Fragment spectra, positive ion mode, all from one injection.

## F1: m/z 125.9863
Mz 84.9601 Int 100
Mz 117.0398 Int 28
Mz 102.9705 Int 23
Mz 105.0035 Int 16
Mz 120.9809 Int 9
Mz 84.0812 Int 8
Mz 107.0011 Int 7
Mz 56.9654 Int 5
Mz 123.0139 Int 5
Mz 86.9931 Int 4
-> Reads as metal adduct ion. (p = 0.74). Retention time: 47 s.

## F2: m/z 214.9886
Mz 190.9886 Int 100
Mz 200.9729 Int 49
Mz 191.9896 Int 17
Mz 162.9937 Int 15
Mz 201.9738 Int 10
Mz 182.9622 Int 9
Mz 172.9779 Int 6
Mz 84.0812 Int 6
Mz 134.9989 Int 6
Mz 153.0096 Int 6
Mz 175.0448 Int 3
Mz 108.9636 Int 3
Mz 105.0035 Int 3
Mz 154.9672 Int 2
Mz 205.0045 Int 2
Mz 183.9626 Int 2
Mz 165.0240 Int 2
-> Candidate ion formulas, none certain: C7H5Cl2N4+, score 0.16. Retention time: 47 s.

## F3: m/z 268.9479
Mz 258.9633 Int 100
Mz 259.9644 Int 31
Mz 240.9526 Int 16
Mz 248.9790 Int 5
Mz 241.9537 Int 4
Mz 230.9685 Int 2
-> Reads as inorganic or metal-containing ion. (p = 0.80). Retention time: 48 s.

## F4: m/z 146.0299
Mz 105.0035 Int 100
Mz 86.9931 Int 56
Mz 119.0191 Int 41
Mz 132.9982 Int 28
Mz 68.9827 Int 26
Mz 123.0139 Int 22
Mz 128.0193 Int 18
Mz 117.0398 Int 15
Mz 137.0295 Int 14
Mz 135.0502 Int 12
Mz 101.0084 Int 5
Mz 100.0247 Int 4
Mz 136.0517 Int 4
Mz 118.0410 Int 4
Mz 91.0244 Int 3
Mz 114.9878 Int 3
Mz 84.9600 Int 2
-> Precursor loses H2O to 128.0193, HCN to 119.0191. Retention time: 48 s.

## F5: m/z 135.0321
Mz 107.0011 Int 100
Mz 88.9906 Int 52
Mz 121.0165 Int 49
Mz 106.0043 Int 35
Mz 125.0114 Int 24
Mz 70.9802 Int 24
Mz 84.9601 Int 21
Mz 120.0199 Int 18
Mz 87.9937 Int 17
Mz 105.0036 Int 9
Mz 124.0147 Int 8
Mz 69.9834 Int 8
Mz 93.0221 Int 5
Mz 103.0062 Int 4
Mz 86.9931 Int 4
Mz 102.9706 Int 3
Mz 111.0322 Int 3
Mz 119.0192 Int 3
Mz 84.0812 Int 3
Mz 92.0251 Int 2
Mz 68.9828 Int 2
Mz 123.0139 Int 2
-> Likely magnesium adduct ion: MgC3H11O2S+. (p = 0.73). Retention time: 46 s.

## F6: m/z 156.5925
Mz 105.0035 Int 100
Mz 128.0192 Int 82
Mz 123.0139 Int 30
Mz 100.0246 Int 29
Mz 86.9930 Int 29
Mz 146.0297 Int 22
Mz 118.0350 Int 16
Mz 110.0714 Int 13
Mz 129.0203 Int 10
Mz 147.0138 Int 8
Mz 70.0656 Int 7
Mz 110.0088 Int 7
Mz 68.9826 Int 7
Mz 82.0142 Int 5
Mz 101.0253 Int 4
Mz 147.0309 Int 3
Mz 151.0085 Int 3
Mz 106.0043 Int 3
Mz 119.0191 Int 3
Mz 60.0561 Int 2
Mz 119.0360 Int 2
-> No confident match or formula. Retention time: 49 s.

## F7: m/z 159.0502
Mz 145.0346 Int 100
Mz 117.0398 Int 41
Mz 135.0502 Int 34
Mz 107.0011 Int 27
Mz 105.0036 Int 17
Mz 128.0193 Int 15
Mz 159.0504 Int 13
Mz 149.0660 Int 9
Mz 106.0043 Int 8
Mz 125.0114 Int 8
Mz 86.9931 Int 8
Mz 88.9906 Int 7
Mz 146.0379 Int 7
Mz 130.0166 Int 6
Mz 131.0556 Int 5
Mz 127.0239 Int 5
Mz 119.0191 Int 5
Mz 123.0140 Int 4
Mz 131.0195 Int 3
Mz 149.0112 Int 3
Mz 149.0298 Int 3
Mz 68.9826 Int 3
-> Likely magnesium adduct ion: MgC5H11O4+. (p = 0.56). Retention time: 47 s.

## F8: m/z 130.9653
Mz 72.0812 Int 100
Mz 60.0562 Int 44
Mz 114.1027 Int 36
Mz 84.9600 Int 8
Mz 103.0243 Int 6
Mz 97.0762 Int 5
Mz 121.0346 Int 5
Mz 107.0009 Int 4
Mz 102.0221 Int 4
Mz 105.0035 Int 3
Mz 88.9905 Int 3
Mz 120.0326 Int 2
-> Unassigned. Retention time: 48 s.

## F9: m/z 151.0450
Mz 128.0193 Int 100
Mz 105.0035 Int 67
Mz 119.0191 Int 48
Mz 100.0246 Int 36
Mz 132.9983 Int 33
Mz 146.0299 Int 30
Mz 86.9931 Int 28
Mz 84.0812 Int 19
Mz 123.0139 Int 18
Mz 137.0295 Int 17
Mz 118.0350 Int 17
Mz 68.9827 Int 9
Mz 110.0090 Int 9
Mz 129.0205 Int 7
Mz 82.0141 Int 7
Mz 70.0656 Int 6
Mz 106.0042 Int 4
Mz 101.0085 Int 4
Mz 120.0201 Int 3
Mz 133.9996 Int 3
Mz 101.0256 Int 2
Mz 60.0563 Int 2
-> Precursor loses C2H4 to 123.0139, CH4O to 119.0191, C2H6O to 105.0035. Retention time: 46 s.

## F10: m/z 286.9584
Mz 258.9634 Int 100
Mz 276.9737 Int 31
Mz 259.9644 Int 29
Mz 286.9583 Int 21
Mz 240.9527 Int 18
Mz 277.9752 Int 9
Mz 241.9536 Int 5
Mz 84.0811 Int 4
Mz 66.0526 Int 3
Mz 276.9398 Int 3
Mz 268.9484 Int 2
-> Reads as inorganic or metal-containing ion. (p = 0.80). Retention time: 48 s.

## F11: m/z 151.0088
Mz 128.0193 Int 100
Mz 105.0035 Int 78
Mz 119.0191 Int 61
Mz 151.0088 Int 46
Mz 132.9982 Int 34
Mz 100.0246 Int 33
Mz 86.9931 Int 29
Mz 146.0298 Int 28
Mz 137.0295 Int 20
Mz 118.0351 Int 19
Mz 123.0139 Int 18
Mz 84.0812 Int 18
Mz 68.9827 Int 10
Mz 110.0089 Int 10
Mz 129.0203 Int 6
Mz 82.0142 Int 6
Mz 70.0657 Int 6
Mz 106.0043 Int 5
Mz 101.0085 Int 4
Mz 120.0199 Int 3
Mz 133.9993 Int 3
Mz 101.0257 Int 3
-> Precursor loses H2O to 132.9982, CO to 123.0139, CH2O2 to 105.0035, CH2O2 + H2O to 86.9931. Retention time: 46 s.

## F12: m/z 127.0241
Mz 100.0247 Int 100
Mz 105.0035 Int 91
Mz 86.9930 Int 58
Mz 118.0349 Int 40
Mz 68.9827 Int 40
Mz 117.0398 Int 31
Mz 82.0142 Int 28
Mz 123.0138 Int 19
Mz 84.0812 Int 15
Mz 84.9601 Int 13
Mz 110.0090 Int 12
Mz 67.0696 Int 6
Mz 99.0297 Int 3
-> Likely magnesium adduct ion: MgC4H7O3+. (p = 0.59). Retention time: 47 s.

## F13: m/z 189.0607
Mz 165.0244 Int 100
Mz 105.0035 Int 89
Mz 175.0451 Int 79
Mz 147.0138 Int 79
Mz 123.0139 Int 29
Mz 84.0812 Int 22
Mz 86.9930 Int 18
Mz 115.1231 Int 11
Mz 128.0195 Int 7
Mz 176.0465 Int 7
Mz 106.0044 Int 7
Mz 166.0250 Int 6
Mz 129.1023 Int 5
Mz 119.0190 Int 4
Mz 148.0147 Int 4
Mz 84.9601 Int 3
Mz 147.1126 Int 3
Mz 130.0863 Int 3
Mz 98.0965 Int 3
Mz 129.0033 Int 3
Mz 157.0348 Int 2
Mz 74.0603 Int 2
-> Precursor loses C3H6 to 147.0138. Retention time: 47 s.

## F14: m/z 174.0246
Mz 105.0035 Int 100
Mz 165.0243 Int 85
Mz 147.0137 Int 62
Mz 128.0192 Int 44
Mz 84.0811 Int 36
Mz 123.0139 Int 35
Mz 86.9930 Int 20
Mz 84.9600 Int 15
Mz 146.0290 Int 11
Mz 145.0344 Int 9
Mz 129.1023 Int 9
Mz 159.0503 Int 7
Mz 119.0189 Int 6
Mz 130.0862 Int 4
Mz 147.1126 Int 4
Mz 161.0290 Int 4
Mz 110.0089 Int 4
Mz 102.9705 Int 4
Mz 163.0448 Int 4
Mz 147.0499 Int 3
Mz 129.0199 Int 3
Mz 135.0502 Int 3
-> Precursor loses HCN to 147.0137, CO to 146.0290, CH2O2 to 128.0192. Retention time: 49 s.

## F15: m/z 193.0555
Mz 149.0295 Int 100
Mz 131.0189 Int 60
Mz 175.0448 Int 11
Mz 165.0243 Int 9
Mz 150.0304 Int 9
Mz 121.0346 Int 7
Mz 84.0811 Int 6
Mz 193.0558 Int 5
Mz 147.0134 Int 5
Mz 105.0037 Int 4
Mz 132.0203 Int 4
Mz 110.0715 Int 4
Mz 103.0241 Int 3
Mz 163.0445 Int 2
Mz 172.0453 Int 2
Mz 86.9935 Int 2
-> Precursor loses H2O to 175.0448. Retention time: 48 s.

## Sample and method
Source: Pavona decussata
MS platform: ThermoTM Q-ExactiveTM mass spectrometer
Study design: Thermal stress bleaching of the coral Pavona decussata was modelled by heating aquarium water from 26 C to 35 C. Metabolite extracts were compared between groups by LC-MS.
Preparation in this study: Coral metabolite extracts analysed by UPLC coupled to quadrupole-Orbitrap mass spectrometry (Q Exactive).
Sample: material: coral
Study: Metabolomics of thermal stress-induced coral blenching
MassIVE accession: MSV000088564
